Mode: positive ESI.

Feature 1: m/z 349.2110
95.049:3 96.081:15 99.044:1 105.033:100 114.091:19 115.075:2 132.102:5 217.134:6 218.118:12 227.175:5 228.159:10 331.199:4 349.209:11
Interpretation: Ion formula probably C19H29N2O4+. Confidence 0.61. tR 203 s.

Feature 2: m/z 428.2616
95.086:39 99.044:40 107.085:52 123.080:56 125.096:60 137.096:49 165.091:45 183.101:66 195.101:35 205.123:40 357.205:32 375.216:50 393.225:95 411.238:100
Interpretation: Precursor loses H2O + NH3 to 393.225. Fragments with one fitting formula: 123.080 C8H11O+, 107.085 C8H11+, 99.044 C5H7O2+, 95.086 C7H11+. tR 266 s.

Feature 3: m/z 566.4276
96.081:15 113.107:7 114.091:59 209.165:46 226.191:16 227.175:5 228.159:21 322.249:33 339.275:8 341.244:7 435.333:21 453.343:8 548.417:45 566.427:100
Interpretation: Main product ions: 209.165 C12H21N2O+, 114.091 C6H12NO+. Tentatively O=C1CCCCCNC(=O)CCCCCNC(=O)CCCCCNC(=O)CCCCCNC(=O)CCCCCN1 (C30H55N5O5, [M+H]+). Confidence 0.58. tR 180 s.
Structure candidates for C30H55N5O5 [M+H]+, most likely first: 0.58 O=C1CCCCCNC(=O)CCCCCNC(=O)CCCCCNC(=O)CCCCCNC(=O)CCCCCN1; 0.42 none of these

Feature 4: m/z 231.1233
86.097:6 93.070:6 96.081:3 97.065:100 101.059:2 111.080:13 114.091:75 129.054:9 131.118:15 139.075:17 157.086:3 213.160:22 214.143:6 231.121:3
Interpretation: Fragments with one fitting formula: 114.091 C6H12NO+, 111.080 C7H11O+, 97.065 C6H9O+, 93.070 C7H9+, 86.097 C5H12N+. tR 49 s.

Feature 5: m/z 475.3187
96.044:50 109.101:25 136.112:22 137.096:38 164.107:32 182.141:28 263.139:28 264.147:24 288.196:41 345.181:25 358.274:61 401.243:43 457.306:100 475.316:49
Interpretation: Candidate ion formulas, none certain: C27H43N2O5+ 0.28. Fragments with one fitting formula: 164.107 C10H14NO+, 137.096 C9H13O+, 136.112 C9H14N+, 109.101 C8H13+, 96.044 C5H6NO+. tR 290 s.

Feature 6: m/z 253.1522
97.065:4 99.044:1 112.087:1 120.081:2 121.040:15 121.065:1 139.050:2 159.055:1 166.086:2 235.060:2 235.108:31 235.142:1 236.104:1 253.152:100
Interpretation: Composition C11H22N2NaO3+; not identified further. Another ion of the same compound would help confirm this. tR 43 s.

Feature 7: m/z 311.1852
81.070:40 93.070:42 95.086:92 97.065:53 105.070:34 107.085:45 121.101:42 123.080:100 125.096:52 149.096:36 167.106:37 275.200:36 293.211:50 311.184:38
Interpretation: Fragments: 123.080 C8H11O+, 121.101 C9H13+, 107.085 C8H11+, 97.065 C6H9O+, 95.086 C7H11+, 93.070 C7H9+. Ion formula probably C17H27O5+. Confidence 0.78. tR 255 s.

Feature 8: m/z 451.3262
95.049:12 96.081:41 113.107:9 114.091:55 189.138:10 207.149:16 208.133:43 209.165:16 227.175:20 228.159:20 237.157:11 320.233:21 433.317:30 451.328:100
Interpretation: Main product ions: 433.317 C24H41N4O3+, 208.133 C12H18NO2+, 114.091 C6H12NO+, 96.081 C6H10N+. Ion C24H43N4O4+, likely [M+H]+ of C24H42N4O4; structure open. Confidence 0.71. tR 152 s.
Structure candidates for C24H42N4O4 [M+H]+, most likely first: 0.10 O=C1CCCCCNC(=O)CCCCCNC(=O)CCCCCNC(=O)CCC=CCN1 (in silico); 0.90 none of these

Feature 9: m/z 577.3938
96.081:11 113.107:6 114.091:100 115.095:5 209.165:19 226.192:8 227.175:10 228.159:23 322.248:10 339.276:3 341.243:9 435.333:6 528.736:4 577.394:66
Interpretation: Ion C29H54N4NaO6+, likely [M+Na]+ of C29H54N4O6; structure open. Another ion of the same compound would help confirm this. Confidence 0.86. tR 214 s.

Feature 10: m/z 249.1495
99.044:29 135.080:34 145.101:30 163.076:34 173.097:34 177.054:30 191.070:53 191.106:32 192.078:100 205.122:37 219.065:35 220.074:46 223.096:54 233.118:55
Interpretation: Main product ions: 233.118 C14H17O3+, 205.122 C13H17O2+, 191.070 C11H11O3+, 163.076 C10H11O2+. Ion formula probably C15H21O3+. Confidence 0.59. tR 125 s.

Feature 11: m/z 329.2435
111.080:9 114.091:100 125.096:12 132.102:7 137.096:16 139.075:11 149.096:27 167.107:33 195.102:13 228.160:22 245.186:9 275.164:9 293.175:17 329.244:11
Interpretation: Fragments: 228.160 C12H22NO3+, 167.107 C10H15O2+, 149.096 C10H13O+, 139.075 C8H11O2+, 137.096 C9H13O+, 114.091 C6H12NO+. Ion C17H33N2O4+, likely [M+H]+ of C17H32N2O4; structure open. Confidence 0.79. tR 199 s.
Structure candidates for C17H32N2O4 [M+H]+, most likely first: 0.11 CC(=O)NCCCCNC(=O)CCCCCCCCCC(=O)O (in silico); 0.89 none of these

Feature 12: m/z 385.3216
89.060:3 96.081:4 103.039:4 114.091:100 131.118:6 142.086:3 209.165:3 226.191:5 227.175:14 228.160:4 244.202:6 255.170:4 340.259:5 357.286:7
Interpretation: Candidate ion formulas, none certain: C25H41N2O+ 0.12. Fragments with one fitting formula: 131.118 C6H15N2O+, 114.091 C6H12NO+. tR 146 s.

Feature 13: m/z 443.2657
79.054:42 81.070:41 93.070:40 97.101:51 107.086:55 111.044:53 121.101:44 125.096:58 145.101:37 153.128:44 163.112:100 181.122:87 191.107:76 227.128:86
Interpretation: Ion C23H39O8+, likely [M+H]+ of C23H38O8; structure open. This scan alone may not settle the call. Confidence 0.82. tR 254 s.

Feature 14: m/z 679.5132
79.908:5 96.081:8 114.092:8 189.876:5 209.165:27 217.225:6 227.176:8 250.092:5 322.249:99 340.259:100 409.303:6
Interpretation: Peaks explained: 340.259 C18H34N3O3+, 322.249 C18H32N3O2+, 209.165 C12H21N2O+, 96.081 C6H10N+. Ion formula probably C36H67N6O6+. Confidence 0.81. tR 143 s.

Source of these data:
Species named by the depositors: Homo sapiens
Mass spectrometer: Q Exactive
Study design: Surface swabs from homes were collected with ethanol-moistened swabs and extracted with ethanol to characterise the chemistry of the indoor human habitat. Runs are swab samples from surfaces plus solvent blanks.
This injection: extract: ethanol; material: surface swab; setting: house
Project: Homechem LCMS data
Tags: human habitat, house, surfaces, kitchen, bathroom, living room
